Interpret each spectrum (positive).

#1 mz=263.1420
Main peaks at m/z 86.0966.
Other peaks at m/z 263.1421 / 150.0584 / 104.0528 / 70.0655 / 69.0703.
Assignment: C11H23N2O3S+; most likely C11H22N2O3S as [M+H]+. No structure assigned. Likely class: Carboxylic acids and derivatives. Retention 1.2 min.
Fragment ions: 69.0703 C5H9+; 70.0655 C4H8N+; 86.0966 C5H12N+; 150.0584 C5H12NO2S+; 263.1421 precursor
Candidates for C11H22N2O3S [M+H]+, with the chance of each: Leu-met, CSCCC(NC(=O)C(N)CC(C)C)C(=O)O 17%; H-Ile-Met-OH, CCC(C)C(N)C(=O)NC(CCSC)C(=O)O 7%; none of these 76%

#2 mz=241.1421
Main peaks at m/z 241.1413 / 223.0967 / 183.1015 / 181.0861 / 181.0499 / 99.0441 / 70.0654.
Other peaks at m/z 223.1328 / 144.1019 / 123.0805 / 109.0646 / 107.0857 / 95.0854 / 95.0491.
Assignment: Neutral losses: H2O to 223.1328, C6H10O4 to 95.0854. Small ions: 107.0857 C8H11+, 95.0854 C7H11+, 70.0654 C4H8N+. Commonly read as 70.0654 (proline immonium), though other structures fit. No confident formula. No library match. Retention 1.4 min.

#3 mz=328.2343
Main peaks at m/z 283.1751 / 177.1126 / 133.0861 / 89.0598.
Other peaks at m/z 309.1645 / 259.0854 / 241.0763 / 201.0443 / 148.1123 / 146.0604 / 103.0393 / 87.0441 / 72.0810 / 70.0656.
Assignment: Tentatively CCOCCOCCOCCOCCOCCOCCO (C14H30O7, [M+NH4]+). Likely class: Organooxygen compounds. Retention 1.4 min.
Fragment ions: 87.0441 C4H7O2+; 89.0598 C4H9O2+; 103.0393 C4H7O3+; 177.1126 C8H17O4+; 283.1751 C12H27O7+ loss of C2H7N
Candidates for C14H30O7 [M+NH4]+, with the chance of each: CCOCCOCCOCCOCCOCCOCCO 60%; none of these 40%

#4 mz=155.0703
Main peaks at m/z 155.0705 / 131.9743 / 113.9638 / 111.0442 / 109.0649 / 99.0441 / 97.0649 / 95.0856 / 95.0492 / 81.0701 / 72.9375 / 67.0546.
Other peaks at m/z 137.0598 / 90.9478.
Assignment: The ion is C8H11O3+. Retention 1.4 min.
Fragment ions: 67.0546 C5H7+ loss of C3H4O3; 81.0701 C6H9+ loss of C2H2O3; 95.0492 C6H7O+ loss of C2H4O2; 97.0649 C6H9O+ loss of C2H2O2; 99.0441 C5H7O2+ loss of C3H4O; 109.0649 C7H9O+ loss of CH2O2; 111.0442 C6H7O2+ loss of C2H4O; 137.0598 C8H9O2+ loss of H2O; 155.0705 precursor

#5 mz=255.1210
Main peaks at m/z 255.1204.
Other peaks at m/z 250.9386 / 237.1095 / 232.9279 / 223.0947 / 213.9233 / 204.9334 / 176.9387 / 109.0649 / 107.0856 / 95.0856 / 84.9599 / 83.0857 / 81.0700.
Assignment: Tentative composition C11H20NaO5+. Retention 1.2 min.

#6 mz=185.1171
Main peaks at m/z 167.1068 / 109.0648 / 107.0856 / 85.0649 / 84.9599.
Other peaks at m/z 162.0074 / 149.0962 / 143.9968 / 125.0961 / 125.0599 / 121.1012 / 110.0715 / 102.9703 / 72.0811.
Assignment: C10H17O3+; most likely C10H16O3 as [M+H]+. No structure assigned. Retention 1.3 min.

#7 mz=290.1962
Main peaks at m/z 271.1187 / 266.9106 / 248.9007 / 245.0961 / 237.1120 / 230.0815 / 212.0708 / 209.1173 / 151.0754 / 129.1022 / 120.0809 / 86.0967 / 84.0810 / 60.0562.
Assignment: Small ions: 86.0967 C5H12N+, 84.0810 C5H10N+. Commonly read as 86.0967 (leucine or isoleucine immonium), 84.0810 (lysine or pipecolate immonium), though other structures fit. No confident formula. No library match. Retention 1.3 min.

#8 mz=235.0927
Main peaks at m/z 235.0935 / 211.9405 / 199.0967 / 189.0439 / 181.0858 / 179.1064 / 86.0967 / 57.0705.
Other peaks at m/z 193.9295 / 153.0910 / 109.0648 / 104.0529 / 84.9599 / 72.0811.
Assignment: Small ions: 72.0811 C4H10N+. No confident formula. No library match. Retention 1.2 min.

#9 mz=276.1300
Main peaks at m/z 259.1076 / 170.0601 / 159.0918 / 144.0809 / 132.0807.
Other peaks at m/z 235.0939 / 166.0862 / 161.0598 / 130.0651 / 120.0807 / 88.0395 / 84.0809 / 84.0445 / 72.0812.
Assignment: Small ions: 132.0807 C9H10N+, 120.0807 C8H10N+, 84.0445 C4H6NO+, 72.0812 C4H10N+. No confident formula. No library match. Retention 1.4 min.

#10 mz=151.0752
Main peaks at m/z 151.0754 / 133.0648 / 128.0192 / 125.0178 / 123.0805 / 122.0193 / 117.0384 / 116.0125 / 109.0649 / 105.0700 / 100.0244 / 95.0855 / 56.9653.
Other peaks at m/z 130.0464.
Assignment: C9H11O2+; most likely C9H10O2 as [M+H]+. No structure assigned. Some main peaks are unassigned, so the spectrum may be mixed. Retention 1.3 min.

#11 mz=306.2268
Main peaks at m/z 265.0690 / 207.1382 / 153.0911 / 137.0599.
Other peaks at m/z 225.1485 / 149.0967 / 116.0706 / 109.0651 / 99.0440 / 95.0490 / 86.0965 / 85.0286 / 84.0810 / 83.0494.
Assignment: Tentative composition C15H32NO5+. This scan alone may not settle the call. Retention 1.3 min.
Fragment ions: 83.0494 C5H7O+; 85.0286 C4H5O2+; 95.0490 C6H7O+; 99.0440 C5H7O2+; 109.0651 C7H9O+; 137.0599 C8H9O2+; 149.0967 C10H13O+; 153.0911 C9H13O2+; 207.1382 C13H19O2+ loss of C2H13NO3; 225.1485 C13H21O3+ loss of C2H11NO2

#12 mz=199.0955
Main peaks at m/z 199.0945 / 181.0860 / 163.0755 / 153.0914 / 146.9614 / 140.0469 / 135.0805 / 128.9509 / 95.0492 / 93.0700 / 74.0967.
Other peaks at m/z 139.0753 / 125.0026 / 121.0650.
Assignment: Neutral losses: H2O to 181.0860, 2 H2O to 163.0755, C2H4O2 to 139.0753, CH2O2 + H2O to 135.0805. Small ions: 93.0700 C7H9+. No confident formula. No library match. Retention 1.3 min.

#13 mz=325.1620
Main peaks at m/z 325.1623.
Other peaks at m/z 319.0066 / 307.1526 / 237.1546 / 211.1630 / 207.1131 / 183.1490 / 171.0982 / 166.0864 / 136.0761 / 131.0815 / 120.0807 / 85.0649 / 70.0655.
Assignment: Neutral losses: H2O to 307.1526. Candidate ion formulas, none certain: C13H21N6O4+, score 0.75. If right, neutral C13H20N6O4, [M+H]+. Assuming C13H21N6O4+: main product ions: 307.1526 C13H19N6O3+, 207.1131 C11H15N2O2+, 183.1490 C10H19N2O+, 166.0864 C9H12NO2+, 136.0761 C8H10NO+, 131.0815 C5H11N2O2+, 120.0807 C8H10N+, 85.0649 C5H9O+, 70.0655 C4H8N+. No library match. Retention 1.2 min.

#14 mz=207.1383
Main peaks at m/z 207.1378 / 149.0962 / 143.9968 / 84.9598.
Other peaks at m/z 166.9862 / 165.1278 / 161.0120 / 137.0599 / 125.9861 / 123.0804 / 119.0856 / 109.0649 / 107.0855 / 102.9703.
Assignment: C13H19O2+; most likely C13H18O2 as [M+H]+. No structure assigned. Retention 1.4 min.

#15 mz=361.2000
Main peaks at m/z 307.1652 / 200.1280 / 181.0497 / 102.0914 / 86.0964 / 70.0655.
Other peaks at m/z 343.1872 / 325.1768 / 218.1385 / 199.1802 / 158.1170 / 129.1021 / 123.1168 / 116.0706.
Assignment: Small ions: 123.1168 C9H15+, 116.0706 C5H10NO2+, 86.0964 C5H12N+, 70.0655 C4H8N+. Commonly read as 86.0964 (leucine or isoleucine immonium), 70.0655 (proline immonium), though other structures fit. No confident formula. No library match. Retention 1.5 min.

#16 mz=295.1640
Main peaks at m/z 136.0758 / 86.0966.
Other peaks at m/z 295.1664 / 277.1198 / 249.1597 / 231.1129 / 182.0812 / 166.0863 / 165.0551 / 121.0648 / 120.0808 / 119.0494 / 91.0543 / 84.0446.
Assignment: Likely Ile-Tyr, CCC(C)C(N)C(=O)NC(Cc1ccc(O)cc1)C(=O)O or a close isomer (C15H22N2O4, [M+H]+). Likely class: Carboxylic acids and derivatives. Retention 1.4 min.
Fragment ions: 86.0966 C5H12N+; 119.0494 C8H7O+; 120.0808 C8H10N+; 136.0758 C8H10NO+; 165.0551 C9H9O3+; 166.0863 C9H12NO2+; 182.0812 C9H12NO3+; 295.1664 precursor
Candidates for C15H22N2O4 [M+H]+, with the chance of each: H-Leu-Tyr-OH, CC(C)CC(N)C(=O)NC(Cc1ccc(O)cc1)C(=O)O 30%; Ile-Tyr, CCC(C)C(N)C(=O)NC(Cc1ccc(O)cc1)C(=O)O 6%; H-Tyr-Leu-OH, CC(C)CC(NC(=O)C(N)Cc1ccc(O)cc1)C(=O)O 6%; none of these 58%

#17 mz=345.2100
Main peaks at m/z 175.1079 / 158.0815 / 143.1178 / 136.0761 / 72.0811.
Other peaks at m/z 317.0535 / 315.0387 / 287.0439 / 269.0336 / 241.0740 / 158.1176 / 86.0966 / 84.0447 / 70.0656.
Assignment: Small ions: 136.0761 C8H10NO+, 86.0966 C5H12N+, 84.0447 C4H6NO+, 72.0811 C4H10N+, 70.0656 C4H8N+. Commonly read as 136.0761 (tyrosine immonium), 86.0966 (leucine or isoleucine immonium), 84.0447 (glutamate or glutamine fragment), though other structures fit. No confident formula. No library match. Retention 1.4 min.

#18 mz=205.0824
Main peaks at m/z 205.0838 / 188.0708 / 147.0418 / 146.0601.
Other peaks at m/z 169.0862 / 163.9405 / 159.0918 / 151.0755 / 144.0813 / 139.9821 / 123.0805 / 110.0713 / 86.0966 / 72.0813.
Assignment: Small ions: 72.0813 C4H10N+. No confident formula. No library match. Retention 1.3 min.

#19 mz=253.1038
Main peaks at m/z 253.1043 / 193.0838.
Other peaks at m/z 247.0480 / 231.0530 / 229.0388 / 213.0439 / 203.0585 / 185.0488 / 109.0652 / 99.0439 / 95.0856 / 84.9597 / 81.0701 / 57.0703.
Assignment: Tentative composition C11H18NaO5+. Retention 1.3 min.
Fragment ions: 57.0703 C4H9+; 81.0701 C6H9+; 95.0856 C7H11+; 99.0439 C5H7O2+; 109.0652 C7H9O+; 193.0838 C9H14NaO3+ loss of C2H4O2; 253.1043 precursor

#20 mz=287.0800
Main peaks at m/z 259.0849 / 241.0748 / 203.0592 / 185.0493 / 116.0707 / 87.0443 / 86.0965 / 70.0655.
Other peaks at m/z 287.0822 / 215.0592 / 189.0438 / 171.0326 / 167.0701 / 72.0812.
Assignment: Neutral losses: CO to 259.0849, CH2O2 to 241.0748. Small ions: 116.0707 C5H10NO2+, 87.0443 C4H7O2+, 86.0965 C5H12N+, 72.0812 C4H10N+, 70.0655 C4H8N+. Commonly read as 86.0965 (leucine or isoleucine immonium), 70.0655 (proline immonium), though other structures fit. Candidate ion formulas, none certain: C10H15N4O4S+, score 0.34. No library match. Retention 1.4 min.

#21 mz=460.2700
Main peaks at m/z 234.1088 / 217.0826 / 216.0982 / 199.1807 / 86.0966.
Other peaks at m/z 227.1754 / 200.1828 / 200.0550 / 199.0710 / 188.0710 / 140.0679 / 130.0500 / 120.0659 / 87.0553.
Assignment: Small ions: 130.0500 C5H8NO3+, 120.0659 C4H10NO3+, 87.0553 C3H7N2O+, 86.0966 C5H12N+. Commonly read as 86.0966 (leucine or isoleucine immonium), though other structures fit. No confident formula. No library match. Retention 1.2 min.

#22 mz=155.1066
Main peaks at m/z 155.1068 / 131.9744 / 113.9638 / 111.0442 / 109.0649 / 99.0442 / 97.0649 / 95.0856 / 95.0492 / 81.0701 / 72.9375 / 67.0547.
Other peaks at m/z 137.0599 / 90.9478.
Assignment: C9H15O2+; most likely C9H14O2 as [M+H]+. No structure assigned. Retention 1.3 min.
Fragment ions: 67.0547 C5H7+ loss of C4H8O2; 81.0701 C6H9+ loss of C3H6O2; 95.0492 C6H7O+ loss of C3H8O; 95.0856 C7H11+ loss of C2H4O2; 97.0649 C6H9O+ loss of C3H6O; 99.0442 C5H7O2+ loss of C4H8; 109.0649 C7H9O+ loss of C2H6O; 111.0442 C6H7O2+ loss of C3H8; 155.1068 precursor

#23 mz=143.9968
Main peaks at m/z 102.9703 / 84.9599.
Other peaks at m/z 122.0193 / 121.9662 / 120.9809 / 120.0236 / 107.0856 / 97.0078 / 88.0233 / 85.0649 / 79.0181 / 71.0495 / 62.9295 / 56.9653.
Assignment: Reads as inorganic or metal-containing ion. Retention 1.3 min.

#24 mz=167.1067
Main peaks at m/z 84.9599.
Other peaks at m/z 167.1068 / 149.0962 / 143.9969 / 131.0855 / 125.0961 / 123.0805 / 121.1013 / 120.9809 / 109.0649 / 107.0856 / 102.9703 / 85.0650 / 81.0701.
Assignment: C10H15O2+; most likely C10H14O2 as [M+H]+. No structure assigned. Some main peaks are unassigned, so the spectrum may be mixed. Retention 1.4 min.

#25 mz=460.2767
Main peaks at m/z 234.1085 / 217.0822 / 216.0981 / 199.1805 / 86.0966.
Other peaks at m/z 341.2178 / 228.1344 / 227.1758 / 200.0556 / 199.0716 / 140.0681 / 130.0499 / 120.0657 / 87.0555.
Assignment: C20H38N5O7+; most likely C20H37N5O7 as [M+H]+. No structure assigned. This scan alone may not settle the call. Retention 1.4 min.
Fragment ions: 86.0966 C5H12N+; 87.0555 C3H7N2O+; 120.0657 C4H10NO3+; 130.0499 C5H8NO3+; 199.0716 C8H11N2O4+; 199.1805 C11H23N2O+; 216.0981 C8H14N3O4+; 217.0822 C8H13N2O5+; 227.1758 C12H23N2O2+; 228.1344 C10H18N3O3+; 234.1085 C8H16N3O5+; 341.2178 C16H29N4O4+

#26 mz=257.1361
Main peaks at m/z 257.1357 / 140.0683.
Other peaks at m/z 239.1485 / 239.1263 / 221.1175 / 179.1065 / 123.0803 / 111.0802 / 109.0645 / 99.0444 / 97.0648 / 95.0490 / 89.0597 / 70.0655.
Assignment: Neutral losses: H2O to 239.1263. Small ions: 89.0597 C4H9O2+, 70.0655 C4H8N+. Commonly read as 70.0655 (proline immonium), though other structures fit. No confident formula. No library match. Retention 1.4 min.

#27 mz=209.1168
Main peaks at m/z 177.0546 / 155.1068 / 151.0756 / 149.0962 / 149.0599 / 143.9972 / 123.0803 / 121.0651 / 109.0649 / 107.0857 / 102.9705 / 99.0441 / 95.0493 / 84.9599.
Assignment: Neutral losses: C2H4O2 to 149.0962. Small ions: 121.0651 C8H9O+, 107.0857 C8H11+. No confident formula. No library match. Retention 1.4 min.

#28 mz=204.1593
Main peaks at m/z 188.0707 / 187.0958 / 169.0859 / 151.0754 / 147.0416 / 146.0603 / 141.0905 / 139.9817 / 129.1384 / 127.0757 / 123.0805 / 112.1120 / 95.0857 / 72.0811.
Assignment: The ion is C10H22NO3+. Some main peaks are unassigned, so the spectrum may be mixed. Retention 1.4 min.

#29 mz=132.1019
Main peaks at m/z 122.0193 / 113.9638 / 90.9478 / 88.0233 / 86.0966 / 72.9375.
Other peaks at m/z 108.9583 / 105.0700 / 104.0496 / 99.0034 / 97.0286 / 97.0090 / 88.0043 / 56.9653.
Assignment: C6H14NO2+; most likely C6H13NO2 as [M+H]+. No structure assigned. Some main peaks are unassigned, so the spectrum may be mixed. Retention 1.2 min.

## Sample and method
Sample origin: Homo sapiens
Instrument: Q Exactive
Study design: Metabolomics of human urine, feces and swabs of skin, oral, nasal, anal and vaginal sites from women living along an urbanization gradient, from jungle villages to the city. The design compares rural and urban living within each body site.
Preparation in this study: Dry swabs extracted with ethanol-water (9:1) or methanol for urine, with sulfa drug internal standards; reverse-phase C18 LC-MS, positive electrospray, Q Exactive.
Clinical group: healthy
Material: vagina
Method: C18 positive ESI, Q Exactive
Extract: ethanol-water (9:1)
Project: Amerindians UrbanizationGradient
Keywords: feces, urine, skin, urban
Repository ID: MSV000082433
